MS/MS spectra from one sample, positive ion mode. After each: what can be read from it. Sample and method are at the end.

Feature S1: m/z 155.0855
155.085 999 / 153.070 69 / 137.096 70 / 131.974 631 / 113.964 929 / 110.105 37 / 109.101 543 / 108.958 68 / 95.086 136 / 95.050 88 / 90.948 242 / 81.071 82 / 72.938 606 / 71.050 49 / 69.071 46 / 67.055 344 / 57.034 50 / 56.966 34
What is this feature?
Best ion formula, uncertain: C12H11+. Much of the strong signal is not assigned to this ion. Retention time: 4.5 min.

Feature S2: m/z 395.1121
355.188 548 / 349.161 68 / 337.177 417 / 302.073 95 / 301.070 778 [C16H13O6+ (loss of C6H6O)] / 289.070 246 / 255.065 93 [C15H11O4+ (loss of C7H8O3)] / 243.066 177 [C14H11O4+ (loss of C8H8O3)] / 215.071 75 [C13H11O3+ (loss of C9H8O4)] / 195.029 127 [C9H7O5+] / 183.029 999 [C8H7O5+] / 179.034 214 [C9H7O4+] / 165.018 632 [C8H5O4+] / 153.018 174 [C7H5O4+] / 149.024 78 [C8H5O3+] / 139.039 504 [C7H7O3+] / 123.044 72 [C7H7O2+] / 107.049 965 [C7H7O+]
What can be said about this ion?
C22H19O7+; most likely C22H18O7 as [M+H]+. No structure assigned. (p = 0.97). Retention time: 4.6 min.
Structure candidates for C22H18O7 [M+H]+, most likely first: O=C1c2c(O)cc(O)c(Cc3ccccc3O)c2OC(c2ccc(O)cc2)C1O (in silico) 11% | Gericudranin E, O=C1c2c(cc(O)c(Cc3ccc(O)cc3)c2O)OC(c2ccc(O)cc2)C1O 4% | O=C1c2c(cc(O)c(Cc3ccccc3O)c2O)OC(c2ccc(O)cc2)C1O (in silico) 3% | something else 82%

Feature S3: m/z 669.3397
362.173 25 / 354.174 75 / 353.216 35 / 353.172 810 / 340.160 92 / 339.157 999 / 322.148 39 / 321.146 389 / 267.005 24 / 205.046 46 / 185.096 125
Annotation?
C39H50NaO8+; most likely C39H50O8 as [M+Na]+. No structure assigned. Retention time: 4.6 min.

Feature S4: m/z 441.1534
380.128 150 / 353.134 151 / 352.130 999 [C21H20O5+•] / 334.120 314 [C21H18O4+•] / 323.126 181 / 322.118 560 / 319.098 306 [C20H15O4+ (loss of C4H10O4)] / 307.095 148 / 303.101 205 / 301.093 161 [C13H17O8+ (loss of C11H8)] / 291.100 181 / 258.889 159 / 231.055 210 / 151.075 514 [C9H11O2+] / 133.102 147 [C10H13+] / 125.097 296 [C8H13O+] / 95.086 163 [C7H11+] / 67.055 225 [C5H7+]
Identity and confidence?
Best ion formula, uncertain: C24H25O8+. (p = 0.56). Retention time: 4.6 min.

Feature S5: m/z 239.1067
239.107 999 [C16H15O2+ precursor] / 221.154 101 / 197.132 236 / 183.117 231 [C14H15+ (loss of C2O2)] / 175.148 101 / 169.101 89 [C13H13+ (loss of C3H2O2)] / 161.133 91 / 161.060 104 [C10H9O2+ (loss of C6H6)] / 157.101 92 [C12H13+ (loss of C4H2O2)] / 155.085 92 [C12H11+ (loss of C4H4O2)] / 119.086 151 [C9H11+ (loss of C7H4O2)] / 115.055 174 [C9H7+ (loss of C7H8O2)] / 109.102 93 / 105.070 102 [C8H9+ (loss of C8H6O2)] / 95.086 129 / 93.070 135 [C7H9+ (loss of C9H6O2)] / 91.055 109 [C7H7+ (loss of C9H8O2)] / 81.070 186 [C6H9+ (loss of C10H6O2)]
What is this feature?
Best ion formula, uncertain: C16H15O2+. (p = 0.80). Retention time: 4.8 min.

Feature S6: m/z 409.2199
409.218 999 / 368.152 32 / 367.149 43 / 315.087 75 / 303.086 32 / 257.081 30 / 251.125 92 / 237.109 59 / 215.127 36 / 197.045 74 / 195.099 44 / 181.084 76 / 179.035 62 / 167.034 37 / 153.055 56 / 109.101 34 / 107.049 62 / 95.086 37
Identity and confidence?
Fragments with one fitting formula: 153.055 C8H9O3+, 109.101 C8H13+, 107.049 C7H7O+, 95.086 C7H11+. No formula scored well. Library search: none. Retention time: 5.0 min.

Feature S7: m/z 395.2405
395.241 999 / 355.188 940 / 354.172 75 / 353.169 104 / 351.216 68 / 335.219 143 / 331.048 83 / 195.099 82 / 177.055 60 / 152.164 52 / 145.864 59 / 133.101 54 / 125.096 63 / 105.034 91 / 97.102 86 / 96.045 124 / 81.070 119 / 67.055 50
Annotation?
Fragments with one fitting formula: 133.101 C10H13+, 125.096 C8H13O+, 97.102 C7H13+, 96.045 C5H6NO+, 81.070 C6H9+, 67.055 C5H7+. No formula scored well. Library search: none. Retention time: 5.0 min.

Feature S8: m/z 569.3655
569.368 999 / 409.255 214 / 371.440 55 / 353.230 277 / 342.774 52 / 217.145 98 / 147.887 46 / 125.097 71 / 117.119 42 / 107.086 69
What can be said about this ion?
Fragments with one fitting formula: 125.097 C8H13O+, 107.086 C8H11+. No formula scored well. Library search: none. Retention time: 5.0 min.

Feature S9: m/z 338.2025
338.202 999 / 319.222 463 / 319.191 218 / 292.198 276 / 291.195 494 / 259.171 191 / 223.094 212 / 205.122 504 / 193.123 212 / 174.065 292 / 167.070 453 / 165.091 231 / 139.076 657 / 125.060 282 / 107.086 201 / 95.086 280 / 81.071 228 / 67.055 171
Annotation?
Mass differences fit CH2O2 to 292.198. Fragments with one fitting formula: 125.060 C7H9O2+, 107.086 C8H11+, 95.086 C7H11+, 81.071 C6H9+, 67.055 C5H7+. No formula scored well. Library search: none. Retention time: 5.1 min.

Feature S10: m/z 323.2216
323.221 112 [C19H31O4+ precursor] / 305.211 100 [C19H29O3+ (loss of H2O)] / 288.204 56 / 287.201 157 [C19H27O2+ (loss of 2 H2O)] / 277.216 59 / 260.209 336 / 259.206 724 [C18H27O+ (loss of CH2O2 + H2O)] / 242.199 72 / 241.195 175 [C18H25+ (loss of CH6O4)] / 185.132 58 / 174.136 267 / 173.133 999 [C13H17+ (loss of C6H14O4)] / 161.133 81 [C12H17+ (loss of C7H14O4)] / 157.101 74 [C12H13+ (loss of C7H18O4)] / 131.086 56 [C10H11+ (loss of C9H20O4)] / 121.101 112 [C9H13+] / 113.096 70 [C7H13O+] / 99.081 63 [C6H11O+]
Best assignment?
C19H31O4+; most likely C19H30O4 as [M+H]+. No structure assigned. (p = 0.81). Retention time: 5.1 min.

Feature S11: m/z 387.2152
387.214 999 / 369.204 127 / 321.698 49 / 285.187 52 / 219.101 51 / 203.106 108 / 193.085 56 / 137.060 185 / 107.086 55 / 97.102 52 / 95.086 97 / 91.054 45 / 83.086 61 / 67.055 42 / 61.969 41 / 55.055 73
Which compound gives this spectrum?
Fragments with one fitting formula: 107.086 C8H11+, 97.102 C7H13+, 95.086 C7H11+, 91.054 C7H7+, 83.086 C6H11+, 67.055 C5H7+. No formula scored well. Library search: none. Retention time: 5.1 min.

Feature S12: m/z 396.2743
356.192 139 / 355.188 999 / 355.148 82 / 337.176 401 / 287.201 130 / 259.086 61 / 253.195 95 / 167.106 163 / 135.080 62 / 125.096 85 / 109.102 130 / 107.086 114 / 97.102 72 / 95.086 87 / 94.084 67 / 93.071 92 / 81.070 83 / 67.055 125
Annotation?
Best ion formula, uncertain: C22H38NO5+. Much of the strong signal is not assigned to this ion. Retention time: 5.1 min.

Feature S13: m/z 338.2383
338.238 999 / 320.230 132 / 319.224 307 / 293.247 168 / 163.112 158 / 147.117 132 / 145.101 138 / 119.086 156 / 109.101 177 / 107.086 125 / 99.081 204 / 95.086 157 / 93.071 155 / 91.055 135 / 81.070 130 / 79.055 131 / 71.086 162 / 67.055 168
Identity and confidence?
Fragments with one fitting formula: 119.086 C9H11+, 109.101 C8H13+, 107.086 C8H11+, 99.081 C6H11O+, 95.086 C7H11+, 93.071 C7H9+, 91.055 C7H7+, 81.070 C6H9+, 71.086 C5H11+, 67.055 C5H7+. No formula scored well. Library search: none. Retention time: 5.1 min.

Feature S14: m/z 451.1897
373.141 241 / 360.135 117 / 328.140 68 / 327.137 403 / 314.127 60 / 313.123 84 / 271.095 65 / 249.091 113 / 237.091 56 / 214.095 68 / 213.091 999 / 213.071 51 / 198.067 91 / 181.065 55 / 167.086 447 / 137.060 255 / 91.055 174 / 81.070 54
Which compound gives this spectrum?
Fragments with one fitting formula: 91.055 C7H7+, 81.070 C6H9+. Ranked ion formulas (unconfirmed): C22H31N2O6S+ 0.37. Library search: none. Retention time: 5.2 min.

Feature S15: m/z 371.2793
279.232 231 [C18H31O2+ (loss of C3H8O3)] / 133.101 101 [C10H13+] / 113.097 212 [C7H13O+] / 109.101 174 [C8H13+] / 107.086 99 [C8H11+] / 105.034 999 [C7H5O+] / 99.081 164 [C6H11O+] / 95.086 357 [C7H11+] / 93.070 109 [C7H9+] / 91.055 99 [C7H7+] / 85.102 159 [C6H13+] / 83.086 135 [C6H11+] / 81.070 456 [C6H9+] / 79.055 98 [C6H7+] / 71.086 137 [C5H11+] / 69.071 114 [C5H9+] / 67.055 230 [C5H7+] / 55.055 117 [C4H7+]
What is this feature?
C21H39O5+; most likely C21H38O5 as [M+H]+. No structure assigned. (p = 0.70). Retention time: 5.2 min.

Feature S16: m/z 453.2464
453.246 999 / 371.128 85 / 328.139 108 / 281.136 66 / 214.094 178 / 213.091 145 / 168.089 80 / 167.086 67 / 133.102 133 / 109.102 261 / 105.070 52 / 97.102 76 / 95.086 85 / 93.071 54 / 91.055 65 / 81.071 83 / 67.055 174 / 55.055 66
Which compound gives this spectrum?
Fragments with one fitting formula: 133.102 C10H13+, 109.102 C8H13+, 105.070 C8H9+, 97.102 C7H13+, 95.086 C7H11+, 93.071 C7H9+, 91.055 C7H7+, 81.071 C6H9+. No formula scored well. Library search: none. Retention time: 5.2 min.

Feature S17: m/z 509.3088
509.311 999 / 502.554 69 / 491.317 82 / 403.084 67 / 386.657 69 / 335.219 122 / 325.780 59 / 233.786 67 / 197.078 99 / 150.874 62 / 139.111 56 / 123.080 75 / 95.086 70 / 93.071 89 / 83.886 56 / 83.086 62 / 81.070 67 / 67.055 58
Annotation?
Best ion formula, uncertain: C26H46NaO8+. Retention time: 5.2 min.

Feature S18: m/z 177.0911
177.091 999 [C11H13O2+ precursor] / 159.117 83 / 149.096 162 [C10H13O+ (loss of CO)] / 149.060 87 [C9H9O2+ (loss of C2H4)] / 145.028 251 / 135.117 67 / 131.085 104 [C10H11+ (loss of CH2O2)] / 121.101 182 [C9H13+ (loss of C2O2)] / 121.065 123 [C8H9O+ (loss of C3H4O)] / 117.070 97 [C9H9+ (loss of C2H4O2)] / 117.034 101 [C8H5O+ (loss of C3H8O)] / 107.086 114 [C8H11+ (loss of C3H2O2)] / 95.086 82 [C7H11+ (loss of C4H2O2)] / 93.070 165 [C7H9+ (loss of C4H4O2)] / 91.055 90 [C7H7+ (loss of C4H6O2)] / 81.071 75 [C6H9+ (loss of C5H4O2)] / 79.055 86 [C6H7+ (loss of C5H6O2)] / 67.055 60 [C5H7+ (loss of C6H6O2)]
What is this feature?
Composition C11H13O2+; not identified further. (p = 0.99). Retention time: 5.2 min.

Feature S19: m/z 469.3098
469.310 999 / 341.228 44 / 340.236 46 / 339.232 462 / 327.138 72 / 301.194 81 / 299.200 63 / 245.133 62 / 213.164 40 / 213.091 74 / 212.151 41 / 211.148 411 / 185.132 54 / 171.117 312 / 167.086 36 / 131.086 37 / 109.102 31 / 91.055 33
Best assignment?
Ranked ion formulas (unconfirmed): C33H41O2+ 0.82. Assuming C33H41O2+: main product ions: 341.228 C26H29+, 339.232 C23H31O2+, 327.138 C23H19O2+, 245.133 C19H17+, 213.164 C16H21+, 213.091 C14H13O2+, 211.148 C16H19+, 185.132 C14H17+, 171.117 C13H15+, 167.086 C13H11+, 131.086 C10H11+, 109.102 C8H13+, 91.055 C7H7+. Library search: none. Retention time: 5.2 min.

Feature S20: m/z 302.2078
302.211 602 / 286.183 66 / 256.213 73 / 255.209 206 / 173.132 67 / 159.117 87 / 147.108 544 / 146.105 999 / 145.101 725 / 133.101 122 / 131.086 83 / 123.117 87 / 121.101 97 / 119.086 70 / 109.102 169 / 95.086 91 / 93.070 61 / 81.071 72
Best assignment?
Fragments with one fitting formula: 133.101 C10H13+, 123.117 C9H15+, 121.101 C9H13+, 119.086 C9H11+, 109.102 C8H13+, 95.086 C7H11+, 93.070 C7H9+, 81.071 C6H9+. No formula scored well. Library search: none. Retention time: 5.3 min.

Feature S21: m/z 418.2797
383.244 495 [C21H35O6+ (loss of H2O + NH3)] / 230.146 79 / 229.143 999 [C12H21O4+ (loss of C9H19NO3)] / 173.117 351 [C9H17O3+] / 155.107 109 [C9H15O2+] / 137.096 81 [C9H13O+] / 133.102 70 [C10H13+] / 119.086 84 [C9H11+] / 109.102 694 [C8H13+] / 95.086 102 [C7H11+] / 81.070 80 [C6H9+] / 69.972 51 / 67.055 322 [C5H7+] / 59.999 46
What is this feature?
Best ion formula, uncertain: C21H40NO7+. Retention time: 5.3 min.

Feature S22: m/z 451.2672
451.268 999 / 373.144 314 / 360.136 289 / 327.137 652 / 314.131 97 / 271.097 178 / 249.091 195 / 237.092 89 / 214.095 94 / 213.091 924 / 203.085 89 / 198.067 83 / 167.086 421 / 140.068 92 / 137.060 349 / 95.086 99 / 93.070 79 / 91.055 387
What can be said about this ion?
Fragments with one fitting formula: 95.086 C7H11+, 93.070 C7H9+, 91.055 C7H7+. No formula scored well. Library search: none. Retention time: 5.5 min.

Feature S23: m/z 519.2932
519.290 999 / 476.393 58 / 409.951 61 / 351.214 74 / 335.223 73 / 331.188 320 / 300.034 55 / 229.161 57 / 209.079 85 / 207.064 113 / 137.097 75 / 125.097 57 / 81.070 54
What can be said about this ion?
Fragments with one fitting formula: 137.097 C9H13O+, 125.097 C8H13O+, 81.070 C6H9+. No formula scored well. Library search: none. Retention time: 5.5 min.

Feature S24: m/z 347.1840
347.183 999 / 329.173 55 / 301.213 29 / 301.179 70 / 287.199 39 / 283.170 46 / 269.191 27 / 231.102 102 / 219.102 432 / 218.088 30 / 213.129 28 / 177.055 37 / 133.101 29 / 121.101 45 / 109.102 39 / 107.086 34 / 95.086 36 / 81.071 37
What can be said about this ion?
Mass differences fit H2O to 329.173, CH2O2 to 301.179. Fragments with one fitting formula: 133.101 C10H13+, 121.101 C9H13+, 109.102 C8H13+, 107.086 C8H11+, 95.086 C7H11+, 81.071 C6H9+. No formula scored well. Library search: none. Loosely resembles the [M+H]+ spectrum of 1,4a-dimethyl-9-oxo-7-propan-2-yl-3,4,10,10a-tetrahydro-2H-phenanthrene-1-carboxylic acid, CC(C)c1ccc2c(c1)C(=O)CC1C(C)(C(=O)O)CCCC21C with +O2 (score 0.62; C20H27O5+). Retention time: 5.5 min.

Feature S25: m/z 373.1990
373.199 999 [C20H30NaO5+ precursor] / 341.006 35 / 269.267 74 / 249.055 34 / 181.019 33 / 177.055 72 [C10H9O3+ (loss of C10H21NaO2)] / 147.043 47 [C9H7O2+] / 134.179 31 / 121.102 49 [C9H13+] / 109.101 39 [C8H13+] / 97.102 54 [C7H13+] / 95.086 106 [C7H11+] / 93.071 39 [C7H9+] / 83.086 49 [C6H11+] / 81.071 63 [C6H9+] / 79.055 42 [C6H7+] / 69.071 45 [C5H9+] / 67.055 40 [C5H7+]
Identity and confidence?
Best ion formula, uncertain: C20H30NaO5+. (p = 0.69). Retention time: 5.6 min.

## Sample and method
MS platform: Q Exactive
Study design: Male Sprague Dawley rats were fed a control diet or a prebiotic diet (galactooligosaccharides and polydextrose) and fecal and plasma metabolomes were profiled by untargeted LC-MS/MS. Some animals were also subjected to sleep deprivation or social defeat stress. Samples were taken over several time points, alongside environmental samples, blanks and standards.
Run type: blank
Method: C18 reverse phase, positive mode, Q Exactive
Data set: ONR Primary - Stool and Plasma
